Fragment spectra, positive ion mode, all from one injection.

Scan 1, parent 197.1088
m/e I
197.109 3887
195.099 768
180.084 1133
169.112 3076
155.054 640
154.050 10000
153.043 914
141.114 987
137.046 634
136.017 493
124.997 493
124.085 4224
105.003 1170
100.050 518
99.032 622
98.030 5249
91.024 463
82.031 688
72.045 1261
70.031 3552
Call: No confident formula. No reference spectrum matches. Eluted at 4.7 min.

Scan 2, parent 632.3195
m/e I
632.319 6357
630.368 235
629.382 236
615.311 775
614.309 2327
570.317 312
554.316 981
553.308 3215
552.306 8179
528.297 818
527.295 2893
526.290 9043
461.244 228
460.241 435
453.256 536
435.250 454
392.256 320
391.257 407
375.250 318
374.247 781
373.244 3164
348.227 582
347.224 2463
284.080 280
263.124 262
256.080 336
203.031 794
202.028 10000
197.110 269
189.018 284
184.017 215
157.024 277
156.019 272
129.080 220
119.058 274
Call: Losses from the precursor: H2O to 614.309. No confident formula. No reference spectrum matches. Eluted at 4.7 min.

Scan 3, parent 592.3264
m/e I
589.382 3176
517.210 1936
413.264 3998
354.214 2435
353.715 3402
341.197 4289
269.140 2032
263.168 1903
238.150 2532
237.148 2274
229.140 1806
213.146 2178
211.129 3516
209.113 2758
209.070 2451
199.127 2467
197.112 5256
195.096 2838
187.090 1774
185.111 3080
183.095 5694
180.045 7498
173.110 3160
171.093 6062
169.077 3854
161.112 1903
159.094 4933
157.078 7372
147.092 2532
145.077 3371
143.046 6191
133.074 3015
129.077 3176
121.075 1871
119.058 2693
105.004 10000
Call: Small ions: 147.092 C9H11N2+, 143.046 C5H7N2O3+. No confident formula. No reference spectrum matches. Eluted at 4.7 min.

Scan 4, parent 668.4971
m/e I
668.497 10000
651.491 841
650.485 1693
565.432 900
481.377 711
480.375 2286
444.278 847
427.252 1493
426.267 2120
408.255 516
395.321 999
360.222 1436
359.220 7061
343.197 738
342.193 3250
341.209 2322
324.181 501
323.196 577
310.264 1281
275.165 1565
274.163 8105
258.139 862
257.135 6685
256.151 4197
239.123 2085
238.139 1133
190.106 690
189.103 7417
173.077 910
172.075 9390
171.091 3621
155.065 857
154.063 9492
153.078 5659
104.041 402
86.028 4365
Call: Losses from the precursor: H2O to 650.485. Small ions: 171.091 C11H11N2+. No confident formula. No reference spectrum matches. Eluted at 4.8 min.

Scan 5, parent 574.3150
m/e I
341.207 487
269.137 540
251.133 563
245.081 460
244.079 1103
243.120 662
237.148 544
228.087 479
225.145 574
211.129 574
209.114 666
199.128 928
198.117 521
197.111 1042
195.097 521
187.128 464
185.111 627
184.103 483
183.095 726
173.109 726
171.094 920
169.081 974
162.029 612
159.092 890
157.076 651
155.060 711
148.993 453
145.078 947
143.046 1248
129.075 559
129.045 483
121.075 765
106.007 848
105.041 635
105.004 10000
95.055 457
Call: Small ions: 162.029 C7H4N3O2+, 159.092 C10H11N2+, 157.076 C10H9N2+. No confident formula. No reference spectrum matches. Eluted at 4.9 min.

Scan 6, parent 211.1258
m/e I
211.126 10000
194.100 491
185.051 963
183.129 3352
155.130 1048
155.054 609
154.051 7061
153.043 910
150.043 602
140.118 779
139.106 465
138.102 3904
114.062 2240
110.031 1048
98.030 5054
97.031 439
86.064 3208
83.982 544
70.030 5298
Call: Losses from the precursor: CO to 183.129. No confident formula. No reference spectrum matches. Eluted at 5.1 min.

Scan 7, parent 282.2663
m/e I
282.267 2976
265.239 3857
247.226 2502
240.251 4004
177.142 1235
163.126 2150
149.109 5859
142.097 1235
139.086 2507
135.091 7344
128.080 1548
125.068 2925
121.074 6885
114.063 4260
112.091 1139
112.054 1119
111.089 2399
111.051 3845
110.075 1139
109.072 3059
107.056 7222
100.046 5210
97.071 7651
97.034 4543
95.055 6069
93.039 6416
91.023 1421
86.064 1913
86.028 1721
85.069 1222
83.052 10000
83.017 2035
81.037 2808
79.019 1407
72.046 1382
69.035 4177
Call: Losses from the precursor: NH3 to 265.239. No confident formula. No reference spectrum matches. Eluted at 5.9 min.

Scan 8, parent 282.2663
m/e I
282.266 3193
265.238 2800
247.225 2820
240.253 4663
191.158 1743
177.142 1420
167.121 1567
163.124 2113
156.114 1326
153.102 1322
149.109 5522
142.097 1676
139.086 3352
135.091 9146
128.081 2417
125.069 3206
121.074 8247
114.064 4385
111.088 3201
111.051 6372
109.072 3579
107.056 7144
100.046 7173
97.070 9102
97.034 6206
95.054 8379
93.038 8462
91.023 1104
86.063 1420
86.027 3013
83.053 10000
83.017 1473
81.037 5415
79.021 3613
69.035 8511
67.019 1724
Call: No confident formula. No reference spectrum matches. Eluted at 6.0 min.

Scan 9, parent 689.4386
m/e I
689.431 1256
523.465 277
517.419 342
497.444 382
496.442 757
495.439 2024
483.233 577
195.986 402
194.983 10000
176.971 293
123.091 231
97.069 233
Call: Ion formula probably C34H67NaO10P+. Eluted at 6.1 min.
Annotated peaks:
- 689.431 C34H67NaO10P+ (precursor)
- 483.233 C19H41NaO10P+

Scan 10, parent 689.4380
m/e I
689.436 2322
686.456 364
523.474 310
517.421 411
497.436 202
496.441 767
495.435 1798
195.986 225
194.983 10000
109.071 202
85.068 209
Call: Ion formula C34H67NaO10P+; adduct and structure open. This ion alone may not settle the call. Eluted at 6.2 min.

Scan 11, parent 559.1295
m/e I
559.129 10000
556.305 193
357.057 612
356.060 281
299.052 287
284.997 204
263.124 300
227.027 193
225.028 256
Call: Ion formula probably C26H25ClN6NaO3S+. A better scan would help confirm this. (p = 0.69). Eluted at 6.2 min.
Annotated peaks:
- 559.129 C26H25ClN6NaO3S+ (precursor)
- 299.052 C20H11OS+
Structure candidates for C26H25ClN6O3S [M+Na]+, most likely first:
- N#CCCN(C1CCCC1)S(=O)(=O)c1ccc(Nc2ncc3c(n2)-c2ccc(Cl)cc2NC(=O)C3)cc1 (0.08)
- [C-]#[N+]CCN(C1CCCC1)S(=O)(=O)c1ccc(Nc2ncc3c(n2)-c2ccc(Cl)cc2NC(=O)C3)cc1 (0.03)
- other (0.89)

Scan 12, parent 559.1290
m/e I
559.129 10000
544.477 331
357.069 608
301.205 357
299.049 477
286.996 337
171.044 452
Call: Ion formula probably C26H25ClN6NaO3S+. A better scan would help confirm this. (p = 0.66). Eluted at 6.2 min.
Structure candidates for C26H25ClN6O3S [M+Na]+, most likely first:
- N#CCCN(C1CCCC1)S(=O)(=O)c1ccc(Nc2ncc3c(n2)-c2ccc(Cl)cc2NC(=O)C3)cc1 (0.08)
- [C-]#[N+]CCN(C1CCCC1)S(=O)(=O)c1ccc(Nc2ncc3c(n2)-c2ccc(Cl)cc2NC(=O)C3)cc1 (0.03)
- other (0.89)

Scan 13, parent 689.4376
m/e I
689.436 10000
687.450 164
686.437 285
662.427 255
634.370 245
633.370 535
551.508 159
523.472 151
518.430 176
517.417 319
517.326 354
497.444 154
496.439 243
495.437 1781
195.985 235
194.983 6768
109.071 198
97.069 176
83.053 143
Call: Ion formula probably C34H67NaO10P+. (p = 0.64). Eluted at 6.3 min.
Annotated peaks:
- 689.436 C34H67NaO10P+ (precursor)
- 517.326 C25H51NaO7P+

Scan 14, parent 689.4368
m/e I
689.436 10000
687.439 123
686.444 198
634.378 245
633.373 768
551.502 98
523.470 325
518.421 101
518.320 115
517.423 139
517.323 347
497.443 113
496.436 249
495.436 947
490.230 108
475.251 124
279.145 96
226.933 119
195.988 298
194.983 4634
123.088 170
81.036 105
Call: Ion formula probably C34H67NaO10P+. (p = 0.64). Eluted at 6.3 min.
Annotated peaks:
- 689.436 C34H67NaO10P+ (precursor)
- 633.373 C30H59NaO10P+ (C4H8 lost)

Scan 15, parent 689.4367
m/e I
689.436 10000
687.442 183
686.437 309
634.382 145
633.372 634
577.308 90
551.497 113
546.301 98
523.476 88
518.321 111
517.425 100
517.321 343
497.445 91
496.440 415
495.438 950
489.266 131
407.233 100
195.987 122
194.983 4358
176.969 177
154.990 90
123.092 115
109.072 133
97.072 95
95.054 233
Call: Ion formula probably C34H67NaO10P+. A better scan would help confirm this. Eluted at 6.3 min.

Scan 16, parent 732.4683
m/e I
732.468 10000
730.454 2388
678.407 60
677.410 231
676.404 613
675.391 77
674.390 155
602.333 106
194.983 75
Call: Losses from the precursor: C4H8 to 676.404. Candidate ion formulas, none certain: C41H66NO10+, score 0.20. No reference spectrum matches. Eluted at 6.6 min.

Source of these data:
Source given for the study: Skin microbe isolates
Mass spectrometer: impact HD
Study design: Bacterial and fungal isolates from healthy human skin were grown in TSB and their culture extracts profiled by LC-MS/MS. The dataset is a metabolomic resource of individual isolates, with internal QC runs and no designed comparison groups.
Medium: TSB
Extract: SPE HLB, 100% MeOH elution
Setting: human skin isolate
Material: culture extract of skin isolate
Dataset: Human Skin Microbiome Isolates
